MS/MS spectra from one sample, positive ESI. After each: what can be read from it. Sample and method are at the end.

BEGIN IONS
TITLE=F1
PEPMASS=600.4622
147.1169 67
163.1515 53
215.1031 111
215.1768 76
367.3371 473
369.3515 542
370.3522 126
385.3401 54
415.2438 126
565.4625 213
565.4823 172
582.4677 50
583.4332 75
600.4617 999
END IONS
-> Ion formula probably C37H62NO5+. Estimated probability 0.78. Elutes at 311 s.
Assigned peaks: 147.1169 C11H15+; 367.3371 C27H43+; 369.3515 C27H45+; 583.4332 C37H59O5+ loss of NH3; 600.4617 C37H62NO5+ precursor

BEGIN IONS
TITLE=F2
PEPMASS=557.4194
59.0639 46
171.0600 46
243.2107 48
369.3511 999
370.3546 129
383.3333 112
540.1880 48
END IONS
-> Ion formula probably C35H57O5+. A better scan would help confirm this. Estimated probability 0.71. Elutes at 260 s.
Assigned peaks: 243.2107 C18H27+; 369.3511 C27H45+; 383.3333 C27H43O+

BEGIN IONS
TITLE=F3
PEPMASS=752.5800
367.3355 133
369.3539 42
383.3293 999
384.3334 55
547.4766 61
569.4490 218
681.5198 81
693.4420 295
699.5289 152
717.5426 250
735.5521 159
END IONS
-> Mass differences fit NH3 to 735.5521, H2O + NH3 to 717.5426. No formula scored well. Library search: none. Elutes at 335 s.

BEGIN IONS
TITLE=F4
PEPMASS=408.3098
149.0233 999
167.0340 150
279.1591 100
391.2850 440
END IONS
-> Ion C24H42NO4+, likely [M+NH4]+ of C24H38O4; structure open. Estimated probability 0.87. Elutes at 250 s.
Assigned peaks: 149.0233 C8H5O3+; 167.0340 C8H7O4+; 279.1591 C16H23O4+; 391.2850 C24H39O4+ loss of NH3
Possible structures for C24H38O4 [M+NH4]+ (probability): Bis(2-ethylhexyl) terephthalate, CCCCC(CC)COC(=O)c1ccc(C(=O)OCC(CC)CCCC)cc1, p=0.30; bis(2-ethylhexyl) benzene-1,3-dicarboxylate, CCCCC(CC)COC(=O)c1cccc(C(=O)OCC(CC)CCCC)c1, p=0.09; dioctyl benzene-1,4-dicarboxylate, CCCCCCCCOC(=O)c1ccc(C(=O)OCCCCCCCC)cc1, p=0.06; bis(6-methylheptyl) benzene-1,3-dicarboxylate, CC(C)CCCCCOC(=O)c1cccc(C(=O)OCCCCCC(C)C)c1, p=0.04; dioctyl benzene-1,3-dicarboxylate, CCCCCCCCOC(=O)c1cccc(C(=O)OCCCCCCCC)c1, p=0.04; not listed, p=0.47

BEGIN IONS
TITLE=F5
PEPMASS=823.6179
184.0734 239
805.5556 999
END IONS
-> Ion formula probably C43H88N2O10P+. Elutes at 295 s.

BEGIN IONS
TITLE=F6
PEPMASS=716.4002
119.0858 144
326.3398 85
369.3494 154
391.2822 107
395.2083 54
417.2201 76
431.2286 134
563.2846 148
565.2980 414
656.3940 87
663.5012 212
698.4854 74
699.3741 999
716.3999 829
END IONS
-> Mass differences fit NH3 to 699.3741. Small ions: 119.0858 C9H11+. No formula scored well. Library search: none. Elutes at 252 s.

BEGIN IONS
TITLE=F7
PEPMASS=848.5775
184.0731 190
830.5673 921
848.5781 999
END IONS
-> Probably PC 40:7;O, C48H82NO9P, as [M+H]+. A better scan would help confirm this. Estimated probability 0.79. Elutes at 271 s.
Assigned peaks: 184.0731 C5H15NO4P+; 830.5673 C48H81NO8P+ loss of H2O; 848.5781 C48H83NO9P+ precursor

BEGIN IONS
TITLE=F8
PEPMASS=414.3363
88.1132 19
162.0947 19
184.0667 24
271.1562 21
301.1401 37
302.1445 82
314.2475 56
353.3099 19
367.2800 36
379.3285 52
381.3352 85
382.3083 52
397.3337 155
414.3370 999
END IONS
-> Ion formula probably C27H44NO2+. Elutes at 240 s.

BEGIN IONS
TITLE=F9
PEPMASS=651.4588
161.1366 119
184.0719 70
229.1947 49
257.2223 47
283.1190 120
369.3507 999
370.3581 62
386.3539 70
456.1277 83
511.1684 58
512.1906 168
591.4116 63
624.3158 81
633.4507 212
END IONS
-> Ion formula probably C41H63O6+. Estimated probability 0.52. Elutes at 286 s.
Assigned peaks: 229.1947 C17H25+; 283.1190 C14H19O6+; 369.3507 C27H45+; 633.4507 C41H61O5+ loss of H2O
Possible structures for C41H62O6 [M+H]+ (probability): CC(C)CCCC(C)C1CCC2C3CC=C4CC(OC(=O)OCCCCCCOc5ccc(C(=O)O)cc5)CCC4(C)C3CCC12C, p=0.23; not listed, p=0.77

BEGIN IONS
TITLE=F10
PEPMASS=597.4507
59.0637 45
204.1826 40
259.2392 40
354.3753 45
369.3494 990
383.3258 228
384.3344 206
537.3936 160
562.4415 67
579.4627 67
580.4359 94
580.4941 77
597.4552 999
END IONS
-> Ion formula probably C38H61O5+. Another ion of the same compound would help confirm this. Elutes at 302 s.

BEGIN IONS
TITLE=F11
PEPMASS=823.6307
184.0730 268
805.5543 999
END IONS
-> Ion formula probably C47H88N2O7P+. Elutes at 284 s.

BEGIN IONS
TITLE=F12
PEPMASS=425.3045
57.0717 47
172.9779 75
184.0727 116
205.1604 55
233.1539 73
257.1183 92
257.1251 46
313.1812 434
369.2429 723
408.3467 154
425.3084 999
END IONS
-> Ion formula probably C28H41O3+. Estimated probability 0.72. Elutes at 308 s.
Assigned peaks: 205.1604 C14H21O+; 233.1539 C15H21O2+; 257.1183 C16H17O3+; 313.1812 C20H25O3+; 369.2429 C24H33O3+ loss of C4H8; 425.3084 C28H41O3+ precursor

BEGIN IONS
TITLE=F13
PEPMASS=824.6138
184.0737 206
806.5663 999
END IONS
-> Ion formula probably C47H87NO8P+. Some main peaks are unassigned, so the spectrum may be mixed. Elutes at 277 s.

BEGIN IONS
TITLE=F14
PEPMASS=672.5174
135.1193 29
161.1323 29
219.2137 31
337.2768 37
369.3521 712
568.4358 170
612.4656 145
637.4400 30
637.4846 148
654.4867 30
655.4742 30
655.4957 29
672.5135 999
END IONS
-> Ion formula probably C39H71NNaO6+. Another ion of the same compound would help confirm this. Estimated probability 0.84. Elutes at 335 s.
Assigned peaks: 161.1323 C12H17+; 655.4957 C39H68NaO6+ loss of NH3; 672.5135 C39H71NNaO6+ precursor

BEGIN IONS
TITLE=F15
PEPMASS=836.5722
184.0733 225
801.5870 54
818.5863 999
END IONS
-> Ion formula probably C47H83NO9P+. A better scan would help confirm this. Elutes at 310 s.

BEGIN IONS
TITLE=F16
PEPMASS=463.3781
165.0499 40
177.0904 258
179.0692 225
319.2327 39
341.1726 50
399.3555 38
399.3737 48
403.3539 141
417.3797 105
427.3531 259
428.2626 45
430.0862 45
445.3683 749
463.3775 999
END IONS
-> Ion C29H51O4+, likely [M+H]+ of C29H50O4; structure open. A better scan would help confirm this. Estimated probability 0.71. Elutes at 303 s.
Assigned peaks: 177.0904 C11H13O2+; 445.3683 C29H49O3+ loss of H2O; 463.3775 C29H51O4+ precursor
Possible structures for C29H50O4 [M+H]+ (probability): Alpha-Tocospiro A, CC(=O)C1(O)C(C)=C(C)C(=O)C12CCC(C)(CCCC(C)CCCC(C)CCCC(C)C)O2, p=0.20; CC(=O)C12OC(C)(CCCC(C)CCCC(C)CCCC(C)C)CCC1(O)C(=O)C(C)=C2C, p=0.08; CC1=C2CCC(C)(CCCC(C)CCCC(C)CCCC(C)C)OC23OC3(C)C(C)(O)C1=O, p=0.06; not listed, p=0.66

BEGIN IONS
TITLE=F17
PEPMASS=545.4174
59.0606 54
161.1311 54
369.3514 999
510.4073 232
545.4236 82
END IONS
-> Ion formula probably C34H57O5+. Estimated probability 0.56. Elutes at 260 s.
Assigned peaks: 369.3514 C27H45+; 510.4073 C34H54O3+•; 545.4236 C34H57O5+ precursor
Possible structures for C34H56O5 [M+H]+ (probability): COCCOC(=O)CCC(=O)OC1CCC2(C)C(=CCC3C2CCC2(C)C(C(C)CCCC(C)C)CCC32)C1, p=0.29; CC(C)CCCC(C)C1CCC2C3CC=C4CC(OC(=O)OCC5(C)OOC5(C)C)CCC4(C)C3CCC12C, p=0.10; not listed, p=0.61

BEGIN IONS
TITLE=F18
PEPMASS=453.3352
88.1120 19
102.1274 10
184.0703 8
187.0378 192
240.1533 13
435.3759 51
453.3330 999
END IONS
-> Small ions: 102.1274 C6H16N+, 88.1120 C5H14N+. No formula scored well. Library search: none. Elutes at 329 s.

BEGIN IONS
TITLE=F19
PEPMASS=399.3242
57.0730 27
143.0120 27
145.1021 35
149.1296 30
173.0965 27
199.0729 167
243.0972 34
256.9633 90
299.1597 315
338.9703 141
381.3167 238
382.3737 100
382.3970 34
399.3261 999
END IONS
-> Ion formula probably C27H43O2+. Elutes at 257 s.

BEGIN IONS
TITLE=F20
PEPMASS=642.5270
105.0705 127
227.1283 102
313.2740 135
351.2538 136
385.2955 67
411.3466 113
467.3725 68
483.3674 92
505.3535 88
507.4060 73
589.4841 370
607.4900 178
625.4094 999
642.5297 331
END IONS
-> Mass differences fit H2O + NH3 to 607.4900. Small ions: 105.0705 C8H9+. No formula scored well. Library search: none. Elutes at 296 s.

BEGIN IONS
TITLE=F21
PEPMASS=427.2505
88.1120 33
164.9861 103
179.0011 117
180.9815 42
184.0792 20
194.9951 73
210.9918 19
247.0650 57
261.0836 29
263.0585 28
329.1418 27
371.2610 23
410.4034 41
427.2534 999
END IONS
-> Small ions: 88.1120 C5H14N+. No formula scored well. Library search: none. Elutes at 278 s.

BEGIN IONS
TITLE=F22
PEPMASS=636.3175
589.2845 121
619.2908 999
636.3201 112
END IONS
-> Mass differences fit NH3 to 619.2908. No formula scored well. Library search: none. Elutes at 261 s.

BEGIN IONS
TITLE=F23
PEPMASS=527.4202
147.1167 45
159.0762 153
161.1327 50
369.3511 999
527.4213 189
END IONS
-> Ion formula probably C33H55N2O3+. Estimated probability 0.58. Elutes at 324 s.
Assigned peaks: 147.1167 C11H15+; 159.0762 C6H11N2O3+; 161.1327 C12H17+; 369.3511 C27H45+; 527.4213 C33H55N2O3+ precursor

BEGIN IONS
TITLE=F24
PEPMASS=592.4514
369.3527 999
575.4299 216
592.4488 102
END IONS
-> Ion formula probably C35H62NO6+. Estimated probability 0.65. Elutes at 243 s.
Assigned peaks: 369.3527 C27H45+; 575.4299 C35H59O6+ loss of NH3
Possible structures for C35H58O6 [M+NH4]+ (probability): CC(C)CCCC(C)C1CCC2C3CC=C4CC(OC(=O)CCC(=O)OCCOCCO)CCC4(C)C3CCC12C, p=0.10; CC(C)CCCC(C)C1CCC2C3CC=C4CC(OC(=O)OCC5CC(O)CC(O)C5O)CCC4(C)C3CCC12C, p=0.04; not listed, p=0.86

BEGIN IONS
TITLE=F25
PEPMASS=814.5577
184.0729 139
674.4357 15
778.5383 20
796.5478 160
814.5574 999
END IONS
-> Ion formula probably C44H81NO10P+. Likely class: Glycerophospholipids. Estimated probability 0.83. Elutes at 253 s.
Assigned peaks: 184.0729 C5H15NO4P+; 674.4357 C35H65NO9P+; 778.5383 C44H77NO8P+ loss of 2 H2O; 796.5478 C44H79NO9P+ loss of H2O; 814.5574 C44H81NO10P+ precursor

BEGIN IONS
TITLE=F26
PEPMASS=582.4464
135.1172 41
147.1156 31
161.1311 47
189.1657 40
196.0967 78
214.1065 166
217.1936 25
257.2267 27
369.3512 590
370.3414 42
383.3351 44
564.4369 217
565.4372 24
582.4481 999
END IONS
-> Mass differences fit H2O to 564.4369. Small ions: 135.1172 C10H15+. No formula scored well. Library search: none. Elutes at 330 s.

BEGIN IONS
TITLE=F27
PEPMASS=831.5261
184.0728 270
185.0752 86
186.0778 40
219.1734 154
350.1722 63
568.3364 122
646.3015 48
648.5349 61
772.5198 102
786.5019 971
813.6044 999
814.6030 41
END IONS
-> Ion formula probably C46H81KO8P+. Another ion of the same compound would help confirm this. Estimated probability 0.54. Elutes at 326 s.
Assigned peaks: 184.0728 C9H12O4+•; 219.1734 C15H23O+; 772.5198 C44H78KO6P+•; 786.5019 C44H76KO7P+•

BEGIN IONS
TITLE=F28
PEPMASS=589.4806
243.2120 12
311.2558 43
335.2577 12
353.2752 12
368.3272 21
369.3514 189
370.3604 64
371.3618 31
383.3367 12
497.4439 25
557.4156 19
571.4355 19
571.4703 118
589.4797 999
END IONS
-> Ion formula probably C37H65O5+. Estimated probability 0.52. Elutes at 324 s.
Assigned peaks: 243.2120 C18H27+; 335.2577 C21H35O3+; 369.3514 C27H45+; 370.3604 C27H46+•; 571.4703 C37H63O4+ loss of H2O; 589.4797 C37H65O5+ precursor

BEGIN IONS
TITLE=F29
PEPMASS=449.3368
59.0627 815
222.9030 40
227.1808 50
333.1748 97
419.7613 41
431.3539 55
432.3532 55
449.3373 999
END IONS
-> Ion formula probably C26H45N2O4+. Another ion of the same compound would help confirm this. Elutes at 311 s.

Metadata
Organism or sample type: Rattus norvegicus
Sample metadata: feeding state: Fed; material: plasma; time: 52 weeks of diet; genotype: low capacity runner; treatment: ad libitum feeding; method: reversed phase LC-QTOF
Study: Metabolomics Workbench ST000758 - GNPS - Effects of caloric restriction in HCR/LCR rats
